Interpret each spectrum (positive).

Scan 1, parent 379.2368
above 50% of base peak	251.080 [C15H11N2O2+] 379.238 [C24H31N2O2+ (precursor)]
20-50%	308.151
5-20%	309.154 223.088 [C14H11N2O+] 252.084
below 5%	223.058 308.109 224.088 197.079 321.163 224.066 251.036 167.071 235.076 238.079 290.140
Assignment: Tentatively 1,4-bis(pentylamino)anthracene-9,10-dione, CCCCCNc1ccc(NCCCCC)c2c1C(=O)c1ccccc1C2=O or a related isomer (C24H30N2O2, [M+H]+). Likely class: Anthracenes. Confidence 0.53. Observed at 8.8 min.
Possible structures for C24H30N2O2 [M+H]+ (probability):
1,4-bis(pentylamino)anthracene-9,10-dione, CCCCCNc1ccc(NCCCCC)c2c1C(=O)c1ccccc1C2=O (0.31)
1,4-bis(3-methylbutylamino)anthracene-9,10-dione, CC(C)CCNc1ccc(NCCC(C)C)c2c1C(=O)c1ccccc1C2=O (0.10)
something else (0.59)

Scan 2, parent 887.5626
above 50% of base peak	627.533 [C41H71O4+]
20-50%	629.547 [C41H73O4+] 628.535 341.304 [C21H41O3+]
5-20%	885.554 625.508 267.266 [C18H35O+] 884.516 203.179 [C15H23+] 630.547 109.098 163.146 283.017 95.089 887.552 [C47H84O13P+ (precursor)] 121.101 [C9H13+] 165.165 185.134
Assignment: Probably PI 38:4, C47H83O13P, as [M+H]+. Confidence 0.80. Observed at 8.5 min.

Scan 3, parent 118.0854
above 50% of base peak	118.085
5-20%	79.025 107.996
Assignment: The ion is C5H12NO2+. This scan alone may not settle the call. Observed at 8.6 min.

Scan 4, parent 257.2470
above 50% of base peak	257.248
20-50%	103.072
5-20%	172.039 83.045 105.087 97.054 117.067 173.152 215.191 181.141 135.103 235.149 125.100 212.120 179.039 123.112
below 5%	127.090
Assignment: The ion is C16H33O2+. This scan alone may not settle the call. Observed at 7.7 min.

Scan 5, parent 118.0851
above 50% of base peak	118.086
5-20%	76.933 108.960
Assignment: Ion formula probably C5H12NO2+. This scan alone may not settle the call. Observed at 7.7 min.

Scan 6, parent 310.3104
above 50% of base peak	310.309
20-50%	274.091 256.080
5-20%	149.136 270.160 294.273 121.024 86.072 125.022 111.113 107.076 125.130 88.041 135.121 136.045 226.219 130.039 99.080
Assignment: Ion formula probably C20H40NO+. This scan alone may not settle the call. Some main peaks are unassigned, so the spectrum may be mixed. Observed at 8.1 min.

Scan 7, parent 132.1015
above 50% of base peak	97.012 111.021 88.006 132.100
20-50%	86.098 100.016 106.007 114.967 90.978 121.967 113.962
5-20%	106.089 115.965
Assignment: Ion formula probably C6H14NO2+. Some main peaks are unassigned, so the spectrum may be mixed. Observed at 8.2 min.

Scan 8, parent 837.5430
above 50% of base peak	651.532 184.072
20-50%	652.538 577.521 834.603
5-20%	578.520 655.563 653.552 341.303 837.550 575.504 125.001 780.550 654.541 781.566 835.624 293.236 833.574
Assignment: Ion formula probably C46H79NO10P+. Likely class: Glycerophospholipids. What was isolated is the M+1 isotope of that ion. Confidence 0.88. Observed at 8.5 min.

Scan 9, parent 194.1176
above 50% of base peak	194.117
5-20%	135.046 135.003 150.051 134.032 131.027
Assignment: Ion formula probably C11H16NO2+. Observed at 8.5 min.

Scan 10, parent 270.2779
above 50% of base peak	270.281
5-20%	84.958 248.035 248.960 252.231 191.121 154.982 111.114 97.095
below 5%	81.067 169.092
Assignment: Ion formula probably C17H36NO+. This scan alone may not settle the call. Observed at 8.8 min.

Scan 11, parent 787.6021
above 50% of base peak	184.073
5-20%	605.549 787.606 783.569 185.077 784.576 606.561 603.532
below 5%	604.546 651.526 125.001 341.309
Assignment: Ion formula probably C44H85NO8P+. Likely class: Glycerophospholipids. What was isolated is the M+1 isotope of that ion. Confidence 0.89. Observed at 7.6 min.

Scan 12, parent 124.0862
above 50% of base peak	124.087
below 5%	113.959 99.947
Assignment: Ion formula probably C6H10N3+. Observed at 8.4 min.

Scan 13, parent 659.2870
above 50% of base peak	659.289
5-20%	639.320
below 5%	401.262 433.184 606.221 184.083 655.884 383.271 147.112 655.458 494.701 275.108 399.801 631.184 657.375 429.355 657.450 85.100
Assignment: Unassigned. Observed at 7.7 min.

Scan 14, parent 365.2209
above 50% of base peak	365.221 [C23H29N2O2+ (precursor)]
20-50%	251.080 [C15H11N2O2+] 252.087
5-20%	253.095 [C15H13N2O2+] 350.198 235.085 [C15H11N2O+]
below 5%	238.074 223.061 254.099 351.201 265.094 179.071 223.088 207.066 208.074 266.103 236.068 224.069
Assignment: Tentatively 1-(methylamino)-4-(octylamino)anthracene-9,10-dione, CCCCCCCCNc1ccc(NC)c2c1C(=O)c1ccccc1C2=O or a related isomer (C23H28N2O2, [M+H]+). Likely class: Anthracenes. Confidence 0.52. Observed at 8.0 min.
Possible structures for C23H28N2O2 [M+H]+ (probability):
1-(methylamino)-4-(octylamino)anthracene-9,10-dione, CCCCCCCCNc1ccc(NC)c2c1C(=O)c1ccccc1C2=O (0.19)
1-(2-ethylhexylamino)-4-(methylamino)anthracene-9,10-dione, CCCCC(CC)CNc1ccc(NC)c2c1C(=O)c1ccccc1C2=O (0.19)
something else (0.62)

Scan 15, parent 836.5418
above 50% of base peak	651.537 184.074
20-50%	652.538 836.553
5-20%	834.604 653.545 575.510 577.515 [C37H69O4+] 578.531 [C40H68NO+] 832.578 834.526 146.981 833.579 341.298 655.567 [C43H75O4+] 187.148 [C14H19+] 647.593 239.235 [C16H31O+]
Assignment: The ion is C46H79NO10P+. Likely class: Glycerophospholipids. Confidence 0.98. Observed at 8.4 min.

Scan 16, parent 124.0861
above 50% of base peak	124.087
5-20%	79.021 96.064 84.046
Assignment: Ion formula probably C6H10N3+. This scan alone may not settle the call. Observed at 7.8 min.

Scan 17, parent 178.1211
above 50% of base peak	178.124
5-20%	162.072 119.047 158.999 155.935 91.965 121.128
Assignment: The ion is C11H16NO+. This scan alone may not settle the call. Observed at 7.8 min.

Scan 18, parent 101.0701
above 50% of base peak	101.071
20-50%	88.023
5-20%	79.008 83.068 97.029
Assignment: Ion formula probably C4H9N2O+. This scan alone may not settle the call. Observed at 7.6 min.

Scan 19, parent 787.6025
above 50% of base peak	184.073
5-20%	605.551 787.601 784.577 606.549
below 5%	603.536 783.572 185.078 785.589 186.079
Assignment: The ion is C44H85NO8P+. Likely class: Glycerophospholipids. What was isolated is the M+1 isotope of that ion. Confidence 0.94. Observed at 8.5 min.

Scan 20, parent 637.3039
above 50% of base peak	637.305 [C33H51O8P2+ (precursor)]
20-50%	581.242 [C29H43O8P2+ (loss of C4H8)]
5-20%	337.022 [C11H15O8P2+] 582.248 393.089 525.178 [C25H35O8P2+]
below 5%	147.116 [C11H15+] 338.027 469.115 [C21H27O8P2+] 394.091 526.187 527.190 181.030 583.245 322.348 313.281 295.111 603.879
Assignment: Ion formula probably C33H51O8P2+. Confidence 0.58. Observed at 7.8 min.
Possible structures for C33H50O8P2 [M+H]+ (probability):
CC(C)(C)c1ccc(OP2(=O)OCC3(CO2)COP(=O)(Oc2ccc(C(C)(C)C)cc2C(C)(C)C)OC3)c(C(C)(C)C)c1 (0.28)
something else (0.72)

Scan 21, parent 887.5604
above 50% of base peak	627.535 [C41H71O4+]
20-50%	628.534 629.550 [C41H73O4+] 283.018
5-20%	341.308 885.548 342.305 625.519 203.179 [C15H23+] 631.565 [C41H75O4+] 630.552 626.516 184.072 623.503 171.115 267.270 [C18H35O+]
below 5%	624.509 95.086 [C7H11+]
Assignment: Probably PI 38:4, C47H83O13P, as [M+H]+. This scan alone may not settle the call. Confidence 0.73. Observed at 7.8 min.

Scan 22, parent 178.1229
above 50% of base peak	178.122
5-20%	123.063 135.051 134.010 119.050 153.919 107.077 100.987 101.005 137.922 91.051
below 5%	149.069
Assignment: Ion formula probably C11H16NO+. This scan alone may not settle the call. Observed at 8.3 min.

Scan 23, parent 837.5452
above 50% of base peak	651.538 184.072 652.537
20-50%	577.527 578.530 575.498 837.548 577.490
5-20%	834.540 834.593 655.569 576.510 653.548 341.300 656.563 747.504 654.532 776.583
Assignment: The ion is C46H79NO10P+. What was isolated is the M+1 isotope of that ion. Observed at 7.6 min.

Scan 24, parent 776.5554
above 50% of base peak	184.073 [C5H15NO4P+]
20-50%	385.271 776.561 [C45H79NO7P+ (precursor)]
5-20%	386.278 146.981 307.294 721.487 392.301 603.534 [C39H71O4+] 135.114 339.283 91.055 [C7H7+] 589.519 [C38H69O4+] 635.515 [C39H72O4P+]
below 5%	592.539 774.540 86.099 107.086 [C8H11+]
Assignment: Ion formula probably C45H79NO7P+. Likely class: Glycerophospholipids. Confidence 0.78. Observed at 8.2 min.

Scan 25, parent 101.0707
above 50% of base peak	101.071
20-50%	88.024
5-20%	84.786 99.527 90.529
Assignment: Ion formula probably C4H9N2O+. This scan alone may not settle the call. Observed at 7.7 min.

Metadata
Organism or sample type: Mus musculus
MS platform: maXis
Preparation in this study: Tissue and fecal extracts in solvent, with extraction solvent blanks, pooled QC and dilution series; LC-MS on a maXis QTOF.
Data set: CalTech murine model autism study
